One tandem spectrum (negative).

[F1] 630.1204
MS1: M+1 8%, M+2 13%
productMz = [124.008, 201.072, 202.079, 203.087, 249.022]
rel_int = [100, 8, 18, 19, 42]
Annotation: Unknown. Observed at 244 s. Collision energy 40.

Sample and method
Instrument: Thermo Orbitrap Exploris 120
Run type: pooled QC
This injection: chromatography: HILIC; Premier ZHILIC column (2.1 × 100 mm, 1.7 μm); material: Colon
Data set: In Vivo Metabolic Flux Analysis of Glycolysis and the Pentose Phosphate Pathway Using U-¹³C-Glucose Stable Isotope Tracing
Accession: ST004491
